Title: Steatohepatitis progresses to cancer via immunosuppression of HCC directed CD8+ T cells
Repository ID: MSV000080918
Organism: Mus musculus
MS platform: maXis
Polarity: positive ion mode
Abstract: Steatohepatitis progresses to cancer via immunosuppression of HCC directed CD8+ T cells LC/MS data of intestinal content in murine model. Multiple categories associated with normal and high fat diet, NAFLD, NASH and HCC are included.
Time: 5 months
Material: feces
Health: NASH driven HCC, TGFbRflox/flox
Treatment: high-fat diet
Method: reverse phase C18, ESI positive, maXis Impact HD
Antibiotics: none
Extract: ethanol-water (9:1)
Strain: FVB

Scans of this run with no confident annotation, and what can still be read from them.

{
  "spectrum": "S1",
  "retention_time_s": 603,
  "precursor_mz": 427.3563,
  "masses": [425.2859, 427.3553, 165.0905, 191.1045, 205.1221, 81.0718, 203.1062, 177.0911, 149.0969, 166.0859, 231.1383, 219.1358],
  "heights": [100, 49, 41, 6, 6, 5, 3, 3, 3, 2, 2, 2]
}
Tentative composition C29H47O2+.

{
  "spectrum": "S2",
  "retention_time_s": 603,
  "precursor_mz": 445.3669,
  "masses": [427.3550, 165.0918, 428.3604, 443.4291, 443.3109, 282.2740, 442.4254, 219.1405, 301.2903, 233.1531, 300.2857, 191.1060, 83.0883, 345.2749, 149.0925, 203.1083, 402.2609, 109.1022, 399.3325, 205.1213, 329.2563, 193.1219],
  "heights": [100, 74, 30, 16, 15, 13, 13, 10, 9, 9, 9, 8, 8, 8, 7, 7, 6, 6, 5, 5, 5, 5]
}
Tentative composition C29H49O3+.

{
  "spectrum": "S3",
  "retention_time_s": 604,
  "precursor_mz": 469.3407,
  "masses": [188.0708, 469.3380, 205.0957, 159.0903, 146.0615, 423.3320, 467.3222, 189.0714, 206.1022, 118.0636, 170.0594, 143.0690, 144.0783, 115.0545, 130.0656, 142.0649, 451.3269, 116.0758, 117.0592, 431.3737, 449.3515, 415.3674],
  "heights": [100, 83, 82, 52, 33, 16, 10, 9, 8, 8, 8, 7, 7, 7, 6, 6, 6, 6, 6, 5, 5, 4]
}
By mass alone: 142.0649 C10H8N+, 130.0656 C9H8N+, 115.0545 C9H7+.

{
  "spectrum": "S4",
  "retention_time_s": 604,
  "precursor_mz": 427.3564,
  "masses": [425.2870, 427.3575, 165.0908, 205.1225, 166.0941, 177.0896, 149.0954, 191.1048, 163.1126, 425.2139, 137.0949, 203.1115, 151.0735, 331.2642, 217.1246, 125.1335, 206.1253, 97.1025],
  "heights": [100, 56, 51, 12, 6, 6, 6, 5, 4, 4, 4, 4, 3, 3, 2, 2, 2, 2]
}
Composition C29H47O2+; not identified further. This scan alone may not settle the call.

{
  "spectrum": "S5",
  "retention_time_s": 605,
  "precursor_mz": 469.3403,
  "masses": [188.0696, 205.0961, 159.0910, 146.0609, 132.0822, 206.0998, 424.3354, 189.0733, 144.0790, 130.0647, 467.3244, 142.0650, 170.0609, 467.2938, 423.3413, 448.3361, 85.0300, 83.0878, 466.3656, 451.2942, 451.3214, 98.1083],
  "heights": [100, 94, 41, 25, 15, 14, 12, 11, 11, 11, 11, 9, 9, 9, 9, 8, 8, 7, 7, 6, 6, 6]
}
By mass alone: 159.0910 C10H11N2+, 142.0650 C10H8N+, 130.0647 C9H8N+. Often a marker: 159.0910 (tryptophan immonium); isomers are possible. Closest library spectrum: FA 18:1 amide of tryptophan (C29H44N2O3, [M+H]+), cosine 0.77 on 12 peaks; too weak to name it.

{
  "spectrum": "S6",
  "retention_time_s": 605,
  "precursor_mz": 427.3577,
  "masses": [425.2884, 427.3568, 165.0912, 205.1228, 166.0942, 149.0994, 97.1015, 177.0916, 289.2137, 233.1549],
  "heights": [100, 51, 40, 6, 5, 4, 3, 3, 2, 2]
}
Composition C29H47O2+; not identified further. This scan alone may not settle the call.

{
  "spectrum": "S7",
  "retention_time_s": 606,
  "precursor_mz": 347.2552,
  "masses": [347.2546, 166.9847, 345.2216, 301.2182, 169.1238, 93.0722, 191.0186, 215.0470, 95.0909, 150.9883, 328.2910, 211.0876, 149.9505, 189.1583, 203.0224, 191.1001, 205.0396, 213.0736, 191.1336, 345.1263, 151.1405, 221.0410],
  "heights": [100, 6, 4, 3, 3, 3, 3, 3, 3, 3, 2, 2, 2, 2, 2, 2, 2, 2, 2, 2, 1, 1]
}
Tentative composition C20H36NaO3+. This scan alone may not settle the call.

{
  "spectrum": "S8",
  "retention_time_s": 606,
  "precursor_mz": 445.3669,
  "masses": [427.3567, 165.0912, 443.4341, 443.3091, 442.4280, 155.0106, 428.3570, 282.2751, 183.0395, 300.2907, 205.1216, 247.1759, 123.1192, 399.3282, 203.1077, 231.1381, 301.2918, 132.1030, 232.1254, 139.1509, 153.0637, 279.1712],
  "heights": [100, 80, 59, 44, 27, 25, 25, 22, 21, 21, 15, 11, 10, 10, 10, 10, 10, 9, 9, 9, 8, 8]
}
Composition C29H49O3+; not identified further. Much of the strong signal is not assigned to this ion.

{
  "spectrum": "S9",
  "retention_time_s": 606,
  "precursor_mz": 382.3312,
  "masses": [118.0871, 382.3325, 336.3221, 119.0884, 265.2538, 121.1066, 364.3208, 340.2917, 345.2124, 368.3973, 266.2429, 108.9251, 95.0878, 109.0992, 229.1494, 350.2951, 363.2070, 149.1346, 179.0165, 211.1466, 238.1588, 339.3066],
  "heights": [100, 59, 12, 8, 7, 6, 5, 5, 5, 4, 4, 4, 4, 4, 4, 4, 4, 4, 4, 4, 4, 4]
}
Composition C23H44NO3+; not identified further. This scan alone may not settle the call.

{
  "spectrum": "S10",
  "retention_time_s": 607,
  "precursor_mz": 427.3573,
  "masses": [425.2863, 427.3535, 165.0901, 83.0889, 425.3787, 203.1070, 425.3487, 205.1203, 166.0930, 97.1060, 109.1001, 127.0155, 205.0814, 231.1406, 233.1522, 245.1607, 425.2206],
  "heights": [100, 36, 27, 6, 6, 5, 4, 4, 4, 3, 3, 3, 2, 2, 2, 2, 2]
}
Composition C29H47O2+; not identified further. This scan alone may not settle the call.

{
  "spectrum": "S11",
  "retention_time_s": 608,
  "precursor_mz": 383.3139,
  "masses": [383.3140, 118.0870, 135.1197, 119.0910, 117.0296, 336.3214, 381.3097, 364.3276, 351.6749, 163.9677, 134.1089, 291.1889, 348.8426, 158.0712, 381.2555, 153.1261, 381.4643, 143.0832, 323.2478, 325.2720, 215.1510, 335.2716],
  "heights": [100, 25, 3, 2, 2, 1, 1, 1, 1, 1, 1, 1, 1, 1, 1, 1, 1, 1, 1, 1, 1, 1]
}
Tentative composition C23H43O4+.

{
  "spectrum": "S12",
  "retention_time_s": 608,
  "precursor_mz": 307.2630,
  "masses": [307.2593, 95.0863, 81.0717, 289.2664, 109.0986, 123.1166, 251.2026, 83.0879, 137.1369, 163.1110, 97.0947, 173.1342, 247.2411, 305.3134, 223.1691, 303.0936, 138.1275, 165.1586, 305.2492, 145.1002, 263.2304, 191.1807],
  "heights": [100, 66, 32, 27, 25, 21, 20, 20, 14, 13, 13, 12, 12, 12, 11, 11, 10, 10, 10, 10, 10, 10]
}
By mass alone: 123.1166 C9H15+.

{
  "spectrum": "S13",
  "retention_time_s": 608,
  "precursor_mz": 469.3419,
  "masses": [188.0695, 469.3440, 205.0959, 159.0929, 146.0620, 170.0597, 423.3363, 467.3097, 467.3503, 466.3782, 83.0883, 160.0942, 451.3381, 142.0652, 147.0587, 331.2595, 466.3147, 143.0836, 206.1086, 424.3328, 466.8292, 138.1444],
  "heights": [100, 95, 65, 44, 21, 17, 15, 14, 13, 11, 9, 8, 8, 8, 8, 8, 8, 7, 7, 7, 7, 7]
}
Probably FA 18:1 amide of tryptophan, C29H44N2O3, as [M+H]+.

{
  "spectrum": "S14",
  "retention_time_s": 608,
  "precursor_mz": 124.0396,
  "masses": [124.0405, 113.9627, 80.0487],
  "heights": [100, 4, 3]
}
Composition C6H6NO2+; not identified further.

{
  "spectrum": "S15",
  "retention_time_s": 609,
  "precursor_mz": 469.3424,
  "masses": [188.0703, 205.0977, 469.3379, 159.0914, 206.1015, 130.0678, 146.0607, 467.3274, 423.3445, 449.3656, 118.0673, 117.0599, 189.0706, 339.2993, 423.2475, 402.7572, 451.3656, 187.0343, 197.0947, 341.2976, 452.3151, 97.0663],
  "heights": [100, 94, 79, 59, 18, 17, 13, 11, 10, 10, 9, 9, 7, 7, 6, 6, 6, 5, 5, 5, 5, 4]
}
By mass alone: 159.0914 C10H11N2+. Often a marker: 159.0914 (tryptophan immonium); isomers are possible. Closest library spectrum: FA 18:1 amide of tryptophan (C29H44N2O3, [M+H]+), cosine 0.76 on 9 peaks; too weak to name it.

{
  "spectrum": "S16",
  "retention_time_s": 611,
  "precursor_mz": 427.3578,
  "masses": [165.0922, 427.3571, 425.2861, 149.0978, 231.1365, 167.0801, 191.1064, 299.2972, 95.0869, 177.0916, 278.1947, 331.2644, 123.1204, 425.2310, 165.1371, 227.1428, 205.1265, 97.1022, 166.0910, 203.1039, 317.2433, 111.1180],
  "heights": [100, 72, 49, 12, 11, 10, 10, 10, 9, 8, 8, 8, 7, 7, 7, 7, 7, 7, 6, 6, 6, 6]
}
Composition C29H47O2+; not identified further. This scan alone may not settle the call.

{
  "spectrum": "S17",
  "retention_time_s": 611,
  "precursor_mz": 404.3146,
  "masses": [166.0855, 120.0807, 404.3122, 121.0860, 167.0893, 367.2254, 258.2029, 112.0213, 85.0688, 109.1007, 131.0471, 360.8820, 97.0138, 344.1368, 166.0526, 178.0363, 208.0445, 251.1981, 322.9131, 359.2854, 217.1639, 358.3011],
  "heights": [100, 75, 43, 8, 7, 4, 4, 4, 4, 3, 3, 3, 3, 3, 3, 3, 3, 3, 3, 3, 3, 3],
  "ion": ["C9H12NO2+", "C8H10N+", "", "", "", "", "", "", "", "", "", "", "", "", "", "", "", "", "", "", "", ""]
}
Tentatively Phe-C16:0, CCCCCCCCCCCCCCCC(=O)NC(Cc1ccccc1)C(=O)O or a related isomer (C25H41NO3, [M+H]+). This scan alone may not settle the call.
Candidates for C25H41NO3 [M+H]+, with the chance of each: Phe-C16:0, CCCCCCCCCCCCCCCC(=O)NC(Cc1ccccc1)C(=O)O 0.39; other 0.61

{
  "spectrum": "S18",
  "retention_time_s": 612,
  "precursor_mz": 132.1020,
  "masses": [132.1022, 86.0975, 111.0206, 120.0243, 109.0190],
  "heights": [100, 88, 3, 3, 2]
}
Tentative composition C6H14NO2+. This scan alone may not settle the call.

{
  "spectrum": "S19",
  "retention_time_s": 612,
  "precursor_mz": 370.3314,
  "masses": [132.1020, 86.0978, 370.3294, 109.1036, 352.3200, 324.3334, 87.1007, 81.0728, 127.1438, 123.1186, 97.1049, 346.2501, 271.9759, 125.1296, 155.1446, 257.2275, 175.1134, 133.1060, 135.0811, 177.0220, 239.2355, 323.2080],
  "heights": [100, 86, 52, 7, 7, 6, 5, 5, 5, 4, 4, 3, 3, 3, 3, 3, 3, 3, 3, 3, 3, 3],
  "ion": ["C6H14NO2+", "", "C22H44NO3+ precursor", "", "C22H42NO2+ (H2O lost)", "", "", "", "", "", "", "", "", "", "", "", "", "", "", "", "", ""]
}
Composition C22H44NO3+; not identified further. This scan alone may not settle the call.

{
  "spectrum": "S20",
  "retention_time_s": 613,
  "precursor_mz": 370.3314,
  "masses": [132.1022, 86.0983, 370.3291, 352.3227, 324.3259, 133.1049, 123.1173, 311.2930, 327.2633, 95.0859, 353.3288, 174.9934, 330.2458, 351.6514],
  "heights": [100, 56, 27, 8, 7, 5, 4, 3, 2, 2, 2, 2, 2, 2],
  "ion": ["C6H14NO2+", "", "C22H44NO3+ precursor", "", "C21H42NO+ (CH2O2 lost)", "", "", "", "", "", "", "", "", ""]
}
Composition C22H44NO3+; not identified further. This scan alone may not settle the call.

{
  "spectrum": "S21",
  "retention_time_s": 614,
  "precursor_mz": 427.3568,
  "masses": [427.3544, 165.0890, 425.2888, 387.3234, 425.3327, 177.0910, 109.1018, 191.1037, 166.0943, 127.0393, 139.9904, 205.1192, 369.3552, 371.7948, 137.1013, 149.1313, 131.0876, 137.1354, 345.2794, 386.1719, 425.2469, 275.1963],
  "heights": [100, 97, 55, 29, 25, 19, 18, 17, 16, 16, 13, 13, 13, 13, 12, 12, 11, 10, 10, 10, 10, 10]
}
Composition C29H47O2+; not identified further. This scan alone may not settle the call. Much of the strong signal is not assigned to this ion.

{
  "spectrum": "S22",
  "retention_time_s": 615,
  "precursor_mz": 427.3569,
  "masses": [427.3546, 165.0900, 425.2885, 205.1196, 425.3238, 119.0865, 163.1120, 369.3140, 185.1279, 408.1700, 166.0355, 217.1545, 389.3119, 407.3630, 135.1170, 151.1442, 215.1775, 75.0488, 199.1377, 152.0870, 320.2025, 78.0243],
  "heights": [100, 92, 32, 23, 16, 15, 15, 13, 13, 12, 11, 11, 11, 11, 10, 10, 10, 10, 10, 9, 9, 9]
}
Tentative composition C29H47O2+.
